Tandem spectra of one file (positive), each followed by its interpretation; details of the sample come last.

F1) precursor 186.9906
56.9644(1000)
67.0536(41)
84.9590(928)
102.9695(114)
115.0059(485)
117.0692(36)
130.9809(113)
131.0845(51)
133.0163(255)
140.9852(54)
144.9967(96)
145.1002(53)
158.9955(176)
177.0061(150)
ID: Reads as metal adduct ion. (p = 0.54). tR 2.2 min.

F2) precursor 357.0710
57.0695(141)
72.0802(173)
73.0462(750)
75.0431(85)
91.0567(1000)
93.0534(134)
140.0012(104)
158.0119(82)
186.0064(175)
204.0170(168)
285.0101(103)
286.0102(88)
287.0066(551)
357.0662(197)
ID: Fragments with one fitting formula: 75.0431 C3H7O2+, 72.0802 C4H10N+, 57.0695 C4H9+. No formula scored well. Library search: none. tR 2.0 min.

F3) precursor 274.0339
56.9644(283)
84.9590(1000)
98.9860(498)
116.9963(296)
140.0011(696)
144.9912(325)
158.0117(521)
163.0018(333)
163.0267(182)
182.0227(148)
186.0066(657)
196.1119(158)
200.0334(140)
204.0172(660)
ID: Likely calcium adduct ion: CaC7H12N3O6+. (p = 0.60). tR 2.0 min.

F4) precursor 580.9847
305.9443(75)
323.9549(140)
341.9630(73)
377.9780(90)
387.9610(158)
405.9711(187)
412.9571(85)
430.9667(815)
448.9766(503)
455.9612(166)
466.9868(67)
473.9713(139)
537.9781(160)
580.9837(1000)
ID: Reads as inorganic or metal-containing ion. (p = 0.80). tR 2.3 min.

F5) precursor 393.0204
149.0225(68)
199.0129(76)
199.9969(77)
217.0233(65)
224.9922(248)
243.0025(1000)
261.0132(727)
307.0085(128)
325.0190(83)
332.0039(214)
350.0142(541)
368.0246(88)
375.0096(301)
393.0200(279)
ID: Reads as metal adduct ion. (p = 0.58). tR 2.3 min.

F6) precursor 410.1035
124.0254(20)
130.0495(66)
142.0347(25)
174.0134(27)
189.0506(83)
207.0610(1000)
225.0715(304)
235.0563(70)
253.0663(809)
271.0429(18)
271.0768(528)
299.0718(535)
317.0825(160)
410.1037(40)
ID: Fragments with one fitting formula: 130.0495 C5H8NO3+. Candidate ion formulas, none certain: C16H21NNaO10+ (90% of fragment height). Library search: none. tR 2.0 min.

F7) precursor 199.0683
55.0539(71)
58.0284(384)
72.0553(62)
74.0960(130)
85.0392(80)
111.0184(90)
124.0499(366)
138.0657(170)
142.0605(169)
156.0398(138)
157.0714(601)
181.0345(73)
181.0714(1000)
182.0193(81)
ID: Fragments with one fitting formula: 142.0605 C5H8N3O2+, 124.0499 C5H6N3O+, 85.0392 C3H5N2O+, 74.0960 C4H12N+, 58.0284 C2H4NO+. No formula scored well. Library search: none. tR 1.9 min.

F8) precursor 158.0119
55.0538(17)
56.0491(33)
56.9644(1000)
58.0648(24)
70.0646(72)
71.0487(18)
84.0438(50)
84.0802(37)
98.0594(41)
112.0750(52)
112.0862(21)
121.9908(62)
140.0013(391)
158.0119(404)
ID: Likely calcium adduct ion: CaC4H8NO3+. (p = 0.55). tR 2.0 min.

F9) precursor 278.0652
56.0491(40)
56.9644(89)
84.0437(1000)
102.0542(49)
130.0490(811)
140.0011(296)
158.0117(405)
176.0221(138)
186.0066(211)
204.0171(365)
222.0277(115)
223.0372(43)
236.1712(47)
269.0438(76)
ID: Fragments with one fitting formula: 130.0490 C5H8NO3+, 84.0437 C4H6NO+. Commonly read as 84.0437 (glutamate or glutamine fragment), though other structures fit. No formula scored well. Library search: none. tR 2.0 min.

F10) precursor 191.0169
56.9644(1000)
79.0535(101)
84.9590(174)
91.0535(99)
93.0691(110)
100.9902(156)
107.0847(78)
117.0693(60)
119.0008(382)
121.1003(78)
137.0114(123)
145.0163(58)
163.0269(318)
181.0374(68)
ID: Ion formula C5H4N4NaO3+; adduct and structure open. This ion alone may not settle the call. Much of the strong signal is not assigned to this ion. tR 1.9 min.

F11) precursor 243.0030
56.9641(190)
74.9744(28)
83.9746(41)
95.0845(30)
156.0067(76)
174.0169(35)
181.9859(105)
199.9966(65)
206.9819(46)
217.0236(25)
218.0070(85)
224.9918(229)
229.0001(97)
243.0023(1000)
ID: Likely calcium adduct ion: CaC5H7N4O5+. (p = 0.58). tR 2.3 min.

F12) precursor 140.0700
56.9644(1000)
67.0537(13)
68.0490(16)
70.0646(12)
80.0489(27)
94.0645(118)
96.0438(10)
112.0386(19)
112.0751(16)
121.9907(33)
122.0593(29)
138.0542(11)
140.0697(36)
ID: Ion C7H10NO2+, likely [M+H]+ of C7H9NO2; structure open. Much of the strong signal is not assigned to this ion. tR 2.0 min.

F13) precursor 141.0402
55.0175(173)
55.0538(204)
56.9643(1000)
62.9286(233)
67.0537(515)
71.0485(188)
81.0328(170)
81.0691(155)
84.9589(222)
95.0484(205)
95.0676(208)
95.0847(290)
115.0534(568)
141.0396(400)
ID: Ion formula C4H5N4O2+; adduct and structure open. A better scan would help confirm this. Much of the strong signal is not assigned to this ion. tR 1.9 min.

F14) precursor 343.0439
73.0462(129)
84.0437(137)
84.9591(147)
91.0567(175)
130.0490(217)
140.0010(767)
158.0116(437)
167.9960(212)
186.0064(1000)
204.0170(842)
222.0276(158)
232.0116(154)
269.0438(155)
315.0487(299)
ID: Losses from the precursor: CO to 315.0487, C2H2O3 to 269.0438. Fragments with one fitting formula: 130.0490 C5H8NO3+, 84.0437 C4H6NO+. No formula scored well. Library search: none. tR 2.0 min.

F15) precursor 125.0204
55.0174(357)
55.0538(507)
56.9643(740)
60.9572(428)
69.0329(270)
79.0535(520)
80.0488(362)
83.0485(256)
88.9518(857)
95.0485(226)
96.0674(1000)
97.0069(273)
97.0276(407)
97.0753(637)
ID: Tentative composition C4H6NaO3+. Much of the strong signal is not assigned to this ion. tR 2.2 min.

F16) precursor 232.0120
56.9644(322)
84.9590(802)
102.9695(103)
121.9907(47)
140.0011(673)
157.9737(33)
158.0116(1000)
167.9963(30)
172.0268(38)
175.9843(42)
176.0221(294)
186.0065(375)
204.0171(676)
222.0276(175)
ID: Likely calcium adduct ion: CaC6H10NO6+. (p = 0.95). tR 1.9 min.

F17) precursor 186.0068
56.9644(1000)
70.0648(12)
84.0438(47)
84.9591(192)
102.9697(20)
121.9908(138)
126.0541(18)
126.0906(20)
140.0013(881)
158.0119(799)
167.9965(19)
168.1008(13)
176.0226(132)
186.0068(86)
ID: Likely calcium adduct ion: CaC5H8NO4+. (p = 0.73). tR 2.0 min.

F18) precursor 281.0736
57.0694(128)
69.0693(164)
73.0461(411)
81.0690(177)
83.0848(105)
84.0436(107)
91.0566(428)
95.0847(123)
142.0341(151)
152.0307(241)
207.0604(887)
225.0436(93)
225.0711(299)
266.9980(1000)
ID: Losses from the precursor: C5H7NO3 to 152.0307. Fragments with one fitting formula: 84.0436 C4H6NO+, 81.0690 C6H9+, 69.0693 C5H9+, 57.0694 C4H9+. No formula scored well. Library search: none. tR 2.0 min.

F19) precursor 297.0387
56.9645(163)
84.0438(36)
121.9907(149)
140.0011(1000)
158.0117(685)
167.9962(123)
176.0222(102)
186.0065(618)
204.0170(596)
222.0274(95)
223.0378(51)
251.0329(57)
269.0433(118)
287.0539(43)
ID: Likely calcium adduct ion: CaC10H13N2O6+. (p = 0.70). tR 1.9 min.

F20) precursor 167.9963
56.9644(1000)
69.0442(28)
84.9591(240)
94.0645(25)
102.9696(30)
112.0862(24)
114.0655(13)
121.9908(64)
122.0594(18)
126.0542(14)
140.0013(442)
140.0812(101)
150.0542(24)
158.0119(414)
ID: Likely calcium adduct ion: CaC5H6NO3+. (p = 0.65). tR 2.0 min.

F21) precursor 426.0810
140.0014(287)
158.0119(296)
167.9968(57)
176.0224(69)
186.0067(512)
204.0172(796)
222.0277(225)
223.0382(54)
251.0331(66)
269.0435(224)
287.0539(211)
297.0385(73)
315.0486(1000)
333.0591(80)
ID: Reads as metal adduct ion. (p = 0.50). tR 2.0 min.

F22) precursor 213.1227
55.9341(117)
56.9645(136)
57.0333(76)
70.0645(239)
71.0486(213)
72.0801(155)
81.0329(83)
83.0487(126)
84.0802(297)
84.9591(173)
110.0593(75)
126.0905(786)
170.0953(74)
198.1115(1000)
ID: Tentative composition C10H17N2O3+. (p = 0.76). tR 2.1 min.
Peak assignments: m/z 57.0333 C3H5O+ (C7H12N2O2 lost); m/z 70.0645 C4H8N+ (C6H9NO3 lost); m/z 71.0486 C4H7O+ (C6H10N2O2 lost); m/z 72.0801 C4H10N+ (C6H7NO3 lost); m/z 81.0329 C5H5O+ (C5H12N2O2 lost); m/z 83.0487 C5H7O+ (C5H10N2O2 lost); m/z 84.0802 C5H10N+ (C5H7NO3 lost); m/z 110.0593 C6H8NO+ (C4H9NO2 lost); m/z 126.0905 C7H12NO+ (C3H5NO2 lost)

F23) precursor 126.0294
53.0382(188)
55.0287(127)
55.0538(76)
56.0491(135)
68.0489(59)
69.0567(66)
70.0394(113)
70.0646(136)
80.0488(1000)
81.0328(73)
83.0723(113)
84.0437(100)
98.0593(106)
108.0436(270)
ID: Ion formula C4H4N3O2+; adduct and structure open. Possibly formed in the source. Much of the strong signal is not assigned to this ion. tR 1.9 min.

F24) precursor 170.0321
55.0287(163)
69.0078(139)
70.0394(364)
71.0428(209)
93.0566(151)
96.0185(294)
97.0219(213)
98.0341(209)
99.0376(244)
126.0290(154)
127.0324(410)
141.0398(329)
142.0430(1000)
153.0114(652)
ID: Fragments with one fitting formula: 98.0341 C3H4N3O+, 96.0185 C3H2N3O+, 70.0394 C2H4N3+, 69.0078 C2HN2O+, 55.0287 C2H3N2+. No formula scored well. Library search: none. tR 2.3 min.

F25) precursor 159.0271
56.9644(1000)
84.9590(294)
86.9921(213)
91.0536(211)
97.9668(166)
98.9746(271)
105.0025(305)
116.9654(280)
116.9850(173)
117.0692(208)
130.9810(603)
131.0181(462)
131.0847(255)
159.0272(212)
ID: Ion formula C5H4N4NaO+; adduct and structure open. This ion alone may not settle the call. Much of the strong signal is not assigned to this ion. tR 1.9 min.

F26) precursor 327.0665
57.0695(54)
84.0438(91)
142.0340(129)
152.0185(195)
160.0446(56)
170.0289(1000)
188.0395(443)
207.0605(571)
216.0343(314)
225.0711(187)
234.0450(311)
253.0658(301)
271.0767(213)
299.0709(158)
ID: Losses from the precursor: CO to 299.0709, C2H2O3 to 253.0658. Fragments with one fitting formula: 84.0438 C4H6NO+, 57.0695 C4H9+. Candidate ion formulas, none certain: C10H19N2O6S2+ (79% of fragment height). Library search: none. tR 2.0 min.

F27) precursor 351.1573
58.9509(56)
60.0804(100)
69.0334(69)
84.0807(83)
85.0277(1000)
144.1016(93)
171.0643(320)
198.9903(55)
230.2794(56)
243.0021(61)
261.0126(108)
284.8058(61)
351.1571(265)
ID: Tentative composition C14H27N2O6S+. (p = 0.63). tR 1.9 min.
Peak assignments: m/z 60.0804 C3H10N+; m/z 69.0334 C4H5O+; m/z 84.0807 C5H10N+; m/z 85.0277 C4H5O2+; m/z 144.1016 C7H14NO2+; m/z 171.0643 C8H11O4+ (C6H16N2O2S lost); m/z 351.1571 C14H27N2O6S+ (precursor)
Chance of each structure for C14H26N2O6S [M+H]+: 12% CC(CC(=O)OC(CC(=O)[O-])C[N+](C)(C)C)SCC(N)C(=O)O (in silico); 88% other

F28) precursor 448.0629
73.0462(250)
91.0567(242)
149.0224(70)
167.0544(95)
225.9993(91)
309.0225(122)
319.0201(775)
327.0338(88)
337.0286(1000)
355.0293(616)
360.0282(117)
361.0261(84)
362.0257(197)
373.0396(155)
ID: Losses from the precursor: C5H7NO3 to 319.0201. No formula scored well. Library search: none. tR 2.0 min.

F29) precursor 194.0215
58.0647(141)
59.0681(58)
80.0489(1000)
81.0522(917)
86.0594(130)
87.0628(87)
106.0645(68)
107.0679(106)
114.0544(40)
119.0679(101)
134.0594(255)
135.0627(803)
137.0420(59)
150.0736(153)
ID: Fragments with one fitting formula: 86.0594 C4H8NO+, 80.0489 C5H6N+, 58.0647 C3H8N+. No formula scored well. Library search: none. tR 1.8 min.

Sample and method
Organism or sample type: Homo sapiens
Acquired on: Orbitrap Fusion Lumos
Preparation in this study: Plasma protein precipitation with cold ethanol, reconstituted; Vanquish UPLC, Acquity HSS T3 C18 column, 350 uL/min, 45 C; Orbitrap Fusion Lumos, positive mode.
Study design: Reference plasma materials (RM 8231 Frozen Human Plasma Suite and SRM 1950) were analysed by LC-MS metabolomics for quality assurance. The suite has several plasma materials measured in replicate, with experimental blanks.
Sample metadata: group: suite 2 material C; material: plasma (NIST RM 8231 suite); extract: cold ethanol protein precipitation; method: C18 HSS T3, positive mode
Study: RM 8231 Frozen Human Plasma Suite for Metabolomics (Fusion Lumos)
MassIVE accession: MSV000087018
